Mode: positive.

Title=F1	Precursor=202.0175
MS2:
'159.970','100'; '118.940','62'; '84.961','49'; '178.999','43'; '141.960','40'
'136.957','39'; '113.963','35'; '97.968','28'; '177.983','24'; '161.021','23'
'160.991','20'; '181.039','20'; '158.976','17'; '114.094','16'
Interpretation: Likely inorganic or metal-containing ion. Confidence 0.65. RT 2.3 min.

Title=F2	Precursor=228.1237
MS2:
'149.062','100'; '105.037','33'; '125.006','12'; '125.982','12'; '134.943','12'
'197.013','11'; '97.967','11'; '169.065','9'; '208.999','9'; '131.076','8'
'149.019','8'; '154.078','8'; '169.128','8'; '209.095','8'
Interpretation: Ion formula probably C11H18NO4+. Some main peaks are unassigned, so the spectrum may be mixed. RT 2.3 min.

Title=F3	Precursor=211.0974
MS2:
'149.061','100' <C9H9O2+ loss of C2H6O2>; '105.034','92' <C7H5O+ benzoyl>; '106.037','20'; '150.060','14'; '144.001','9'
'80.993','9'; '176.038','8'; '98.999','8'; '182.119','7'; '122.057','7'
'88.951','6'; '154.077','6'; '141.959','6'; '107.054','6'
Interpretation: [M+H]+ of C11H14O4, probably 2-(2-Hydroxyethoxy)ethyl benzoate, O=C(OCCOCCO)c1ccccc1. Likely class: Benzene and substituted derivatives. A better scan would help confirm this. Confidence 0.77. RT 2.3 min.
Possible structures for C11H14O4 [M+H]+ (probability): 0.77 2-(2-Hydroxyethoxy)ethyl benzoate, O=C(OCCOCCO)c1ccccc1 | 0.23 something else

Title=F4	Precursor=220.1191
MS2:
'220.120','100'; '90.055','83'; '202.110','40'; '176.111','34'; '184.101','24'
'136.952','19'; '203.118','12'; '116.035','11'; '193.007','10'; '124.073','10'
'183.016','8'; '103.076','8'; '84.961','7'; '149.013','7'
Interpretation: Tentatively pantothenic acid, CC(C)(CO)C(O)C(=O)NCCC(=O)O (C9H17NO5, [M+H]+). RT 2.3 min.

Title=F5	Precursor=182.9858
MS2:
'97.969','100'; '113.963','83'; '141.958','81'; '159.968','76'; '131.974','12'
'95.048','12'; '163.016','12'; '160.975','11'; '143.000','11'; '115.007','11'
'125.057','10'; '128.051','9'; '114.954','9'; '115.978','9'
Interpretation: Likely inorganic or metal-containing ion. Confidence 0.80. RT 2.3 min.

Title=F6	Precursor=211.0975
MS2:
'149.061','100' <C9H9O2+ loss of C2H6O2>; '105.033','89' <C7H5O+>; '182.088','12'; '166.986','9'; '149.032','9'
'166.875','8'; '77.039','7' <C6H5+>; '83.018','6'; '123.094','6'; '185.034','6'
'121.102','6' <C9H13+ loss of C2H2O4>; '138.127','6'; '175.142','6'; '96.081','6'
Interpretation: Likely formula C11H14O4 ([M+H]+, ion C11H15O4+). Confidence 0.82. RT 2.3 min.
Possible structures for C11H14O4 [M+H]+ (probability): 0.38 2-(2-Hydroxyethoxy)ethyl benzoate, O=C(OCCOCCO)c1ccccc1 | 0.05 2-(methoxymethoxy)ethyl benzoate, COCOCCOC(=O)c1ccccc1 | 0.57 something else

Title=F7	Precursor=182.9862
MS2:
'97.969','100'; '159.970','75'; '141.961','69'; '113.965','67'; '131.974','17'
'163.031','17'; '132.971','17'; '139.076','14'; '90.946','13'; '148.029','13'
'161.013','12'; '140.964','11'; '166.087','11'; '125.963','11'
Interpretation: Likely inorganic or metal-containing ion. A better scan would help confirm this. Confidence 0.78. RT 2.3 min.

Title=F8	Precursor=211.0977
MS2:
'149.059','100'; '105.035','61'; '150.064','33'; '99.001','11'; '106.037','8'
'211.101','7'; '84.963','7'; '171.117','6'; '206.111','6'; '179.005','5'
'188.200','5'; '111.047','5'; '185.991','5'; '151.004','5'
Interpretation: Ion formula C11H15O4+; adduct and structure open. A better scan would help confirm this. RT 2.3 min.

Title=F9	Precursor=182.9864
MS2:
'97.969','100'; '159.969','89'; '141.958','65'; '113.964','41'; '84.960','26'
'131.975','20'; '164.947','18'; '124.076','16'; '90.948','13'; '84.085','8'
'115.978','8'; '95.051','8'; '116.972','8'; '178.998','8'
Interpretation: Likely inorganic or metal-containing ion. Confidence 0.80. RT 2.3 min.

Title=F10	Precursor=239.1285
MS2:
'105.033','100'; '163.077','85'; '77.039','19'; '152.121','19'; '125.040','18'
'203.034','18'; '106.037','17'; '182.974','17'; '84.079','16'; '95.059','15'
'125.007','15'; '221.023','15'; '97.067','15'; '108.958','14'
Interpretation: Likely formula C13H18O4 ([M+H]+, ion C13H19O4+). RT 2.4 min.

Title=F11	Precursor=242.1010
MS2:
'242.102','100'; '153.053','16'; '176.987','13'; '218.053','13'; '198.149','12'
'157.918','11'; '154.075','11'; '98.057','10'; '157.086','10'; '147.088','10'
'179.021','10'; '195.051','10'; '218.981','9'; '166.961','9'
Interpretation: Ion formula C9H17NNaO5+; adduct and structure open. This ion alone may not settle the call. RT 2.4 min.

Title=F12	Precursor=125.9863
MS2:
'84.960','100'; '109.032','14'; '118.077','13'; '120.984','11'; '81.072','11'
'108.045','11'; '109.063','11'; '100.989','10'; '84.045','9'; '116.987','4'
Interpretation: Reads as calcium adduct ion (CaC3H4NO2+). Confidence 0.65. RT 2.4 min.

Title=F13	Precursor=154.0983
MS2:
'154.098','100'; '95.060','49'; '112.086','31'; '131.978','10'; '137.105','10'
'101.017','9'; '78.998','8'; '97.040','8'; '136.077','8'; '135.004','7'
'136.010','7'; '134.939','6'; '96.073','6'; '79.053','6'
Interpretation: Likely formula C7H11N3O ([M+H]+, ion C7H12N3O+). RT 2.4 min.

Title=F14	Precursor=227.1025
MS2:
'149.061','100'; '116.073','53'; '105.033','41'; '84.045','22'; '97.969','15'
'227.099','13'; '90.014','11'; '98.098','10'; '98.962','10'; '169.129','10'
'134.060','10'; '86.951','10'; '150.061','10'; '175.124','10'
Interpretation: Ion formula C10H15N2O4+; adduct and structure open. A better scan would help confirm this. Some main peaks are unassigned, so the spectrum may be mixed. RT 2.4 min.

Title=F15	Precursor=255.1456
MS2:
'238.120','100' <C11H16N3O3+ loss of NH3>; '195.115','62'; '163.073','34'; '167.116','24'; '239.124','22'
'125.071','18' <C6H9N2O+>; '157.085','15'; '95.060','11' <C5H7N2+>; '196.120','10'; '105.035','9'
'225.109','9'; '140.000','9'; '158.086','9'; '84.080','9'
Interpretation: Likely formula C11H18N4O3 ([M+H]+, ion C11H19N4O3+). A better scan would help confirm this. Confidence 0.72. RT 2.5 min.
Possible structures for C11H18N4O3 [M+H]+ (probability): 0.20 NC(=O)NCCCC1NC(=O)C2CCCN2C1=O (in silico) | 0.80 something else

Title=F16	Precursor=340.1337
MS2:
'323.109','100'; '189.071','99' <C7H13N2O2S+>; '160.044','27' <C6H10NO2S+>; '188.071','23' <C11H10NO2+>; '324.106','21'
'114.038','20' <C5H8NS+>; '107.049','17' <C7H7O+>; '229.066','15' <C12H11N3S+•>; '305.095','14' <C15H17N2O3S+ loss of H2O + NH3>; '295.110','13'
'205.098','10' <C11H13N2O2+>; '118.068','9' <C5H12NS+>; '340.137','8' <C15H22N3O4S+ (precursor)>; '190.074','8'
Interpretation: Ion formula C15H22N3O4S+; adduct and structure open. Confidence 1.00. RT 2.5 min.

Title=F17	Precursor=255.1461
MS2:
'238.119','100' <C11H16N3O3+ loss of NH3>; '195.113','64' <C10H15N2O2+ loss of CH4N2O>; '167.119','25' <C9H15N2O+ loss of C2H4N2O2>; '125.070','24'; '196.118','11'
'98.061','7' <C5H8NO+>; '239.125','7'; '105.033','4' <C7H5O+>; '161.110','4'; '136.072','4' <C3H10N3O3+>
'195.062','4'; '131.006','4'; '228.051','4'; '77.042','4'
Interpretation: Likely formula C11H18N4O3 ([M+H]+, ion C11H19N4O3+). Confidence 0.74. RT 2.5 min.
Possible structures for C11H18N4O3 [M+H]+ (probability): 0.22 NC(=O)NCCCC1NC(=O)C2CCCN2C1=O (in silico) | 0.78 something else

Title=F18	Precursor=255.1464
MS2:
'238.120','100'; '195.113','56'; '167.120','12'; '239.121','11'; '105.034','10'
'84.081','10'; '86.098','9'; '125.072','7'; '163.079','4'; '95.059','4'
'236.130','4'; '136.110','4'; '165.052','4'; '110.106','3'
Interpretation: Precursor loses NH3 to 238.120. Ranked ion formulas (unconfirmed): C11H19N4O3+ (score 0.98, explains 45%). The first would be C11H18N4O3 as [M+H]+. Assuming C11H19N4O3+: assigned ions: 238.120 C11H16N3O3+, 195.113 C10H15N2O2+, 125.072 C6H9N2O+, 105.034 C7H5O+, 84.081 C5H10N+. RT 2.5 min.

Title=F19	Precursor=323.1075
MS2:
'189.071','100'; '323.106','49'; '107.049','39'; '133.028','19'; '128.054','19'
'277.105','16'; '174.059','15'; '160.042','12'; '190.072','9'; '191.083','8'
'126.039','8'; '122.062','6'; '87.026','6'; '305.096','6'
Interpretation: Ion formula C15H19N2O4S+; adduct and structure open. This ion alone may not settle the call. RT 2.5 min.

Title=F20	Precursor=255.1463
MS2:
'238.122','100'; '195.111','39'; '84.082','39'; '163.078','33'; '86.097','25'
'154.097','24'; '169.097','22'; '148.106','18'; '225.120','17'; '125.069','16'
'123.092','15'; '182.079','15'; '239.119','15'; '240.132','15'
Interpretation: Ion formula C11H19N4O3+; adduct and structure open. A better scan would help confirm this. RT 2.5 min.

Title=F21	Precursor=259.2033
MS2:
'128.071','100' <C6H10NO2+>; '259.202','49' <C13H27N2O3+ (precursor)>; '242.176','29' <C13H24NO3+ loss of NH3>; '116.069','15'; '241.192','14' <C13H25N2O2+ loss of H2O>
'110.061','8'; '243.178','8'; '84.081','6' <C5H10N+>; '112.086','6'; '145.099','6'
'100.075','5' <C5H10NO+>; '129.076','4'; '214.142','4'; '86.095','4'
Interpretation: Likely formula C13H26N2O3 ([M+H]+, ion C13H27N2O3+). Confidence 0.81. RT 2.5 min.

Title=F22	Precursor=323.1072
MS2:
'189.071','100'; '107.049','56' <C7H7O+>; '133.029','31' <C8H5O2+>; '148.043','30' <C5H10NO2S+>; '128.053','28' <C6H10NS+>
'174.060','27'; '192.089','26' <C10H12N2O2+•>; '208.009','24'; '220.084','24' <C11H12N2O3+•>; '191.083','17'
'122.060','15' <C7H8NO+>; '112.089','15'; '305.094','15'; '110.071','13'
Interpretation: Likely formula C15H18N2O4S ([M+H]+, ion C15H19N2O4S+). A better scan would help confirm this. Confidence 0.91. RT 2.6 min.

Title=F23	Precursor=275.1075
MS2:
'114.037','100' <C5H8NS+>; '116.071','98' <C5H10NO2+>; '275.109','87' <C11H19N2O4S+ (precursor)>; '132.048','65' <C5H10NOS+>; '257.096','54' <C11H17N2O3S+ loss of H2O>
'129.102','44' <C6H13N2O+>; '157.097','26' <C7H13N2O2+>; '115.040','22'; '84.079','15'; '172.098','12' <C8H14NO3+>
'116.031','11'; '160.046','11'; '258.160','11'; '81.056','10'
Interpretation: Likely formula C11H18N2O4S ([M+H]+, ion C11H19N2O4S+). Likely class: Carboxylic acids and derivatives. A better scan would help confirm this. Confidence 0.90. RT 2.6 min.

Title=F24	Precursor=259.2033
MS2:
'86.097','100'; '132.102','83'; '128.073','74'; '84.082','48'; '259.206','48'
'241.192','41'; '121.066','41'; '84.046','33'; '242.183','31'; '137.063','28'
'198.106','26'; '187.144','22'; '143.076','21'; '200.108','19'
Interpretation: Ion formula probably C13H27N2O3+. RT 2.6 min.

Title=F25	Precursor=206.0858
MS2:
'188.074','100' <C8H14NO2S+ loss of H2O>; '142.069','59' <C7H12NS+ loss of CH2O2 + H2O>; '132.045','25'; '178.051','20'; '114.056','20' <C5H8NO2+ loss of C3H8OS>
'206.087','18' <C8H16NO3S+ (precursor)>; '189.079','17'; '146.060','16'; '118.065','13' <C8H8N+ loss of H8O3S>; '160.079','11' <C7H14NOS+ loss of CH2O2>
'115.023','10'; '87.026','9'; '175.150','6'; '88.023','6'
Interpretation: Tentatively N-propanoyl-methionine, CCC(=O)NC(CCSC)C(=O)O (C8H15NO3S, [M+H]+). Likely class: Carboxylic acids and derivatives. A better scan would help confirm this. Confidence 0.66. RT 2.6 min.
Possible structures for C8H15NO3S [M+H]+ (probability): 0.66 N-propanoyl-methionine, CCC(=O)NC(CCSC)C(=O)O | 0.34 something else

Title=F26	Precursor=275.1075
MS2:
'86.097','100' <C5H12N+>; '142.088','88' <C7H12NO2+>; '84.081','82' <C5H10N+>; '273.219','56'; '98.096','36' <C6H12N+>
'159.113','34' <C7H15N2O2+>; '114.038','20' <C5H8NS+>; '103.122','18'; '116.072','17' <C5H10NO2+>; '87.100','16'
'255.209','15'; '256.198','10'; '132.050','9'; '143.088','9'
Interpretation: Likely formula C11H18N2O4S ([M+H]+, ion C11H19N2O4S+). Likely class: Carboxylic acids and derivatives. A better scan would help confirm this. Confidence 0.90. RT 2.7 min.

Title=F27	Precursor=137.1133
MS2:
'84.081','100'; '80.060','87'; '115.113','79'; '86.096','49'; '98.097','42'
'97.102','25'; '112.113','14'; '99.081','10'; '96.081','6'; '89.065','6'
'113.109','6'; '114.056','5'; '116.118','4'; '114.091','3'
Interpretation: No annotation. RT 2.7 min.

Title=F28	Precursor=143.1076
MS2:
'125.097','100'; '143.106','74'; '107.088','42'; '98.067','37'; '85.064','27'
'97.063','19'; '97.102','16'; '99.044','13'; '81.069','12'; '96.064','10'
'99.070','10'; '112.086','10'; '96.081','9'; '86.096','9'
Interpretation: Ion formula C8H15O2+; adduct and structure open. A better scan would help confirm this. RT 2.7 min.

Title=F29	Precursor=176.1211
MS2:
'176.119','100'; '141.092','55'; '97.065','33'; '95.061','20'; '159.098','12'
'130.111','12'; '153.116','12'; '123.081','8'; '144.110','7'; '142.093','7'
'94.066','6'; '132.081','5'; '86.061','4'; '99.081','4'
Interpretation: By mass alone: 123.081 C8H11O+. RT 2.7 min.

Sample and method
Source: Homo sapiens
Mass spectrometer: maXis
Preparation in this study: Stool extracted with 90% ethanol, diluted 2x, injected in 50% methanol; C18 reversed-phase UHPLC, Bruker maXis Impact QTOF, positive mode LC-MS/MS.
Run details: cesarean delivery: No; extract: 90% ethanol; treatment: antibiotic use: <1 week; material: stool; clinical group: rotavirus vaccine non-responder
Dataset: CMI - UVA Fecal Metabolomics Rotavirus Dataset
Tags: CMI, GNPS, Fecal, Metabolomics
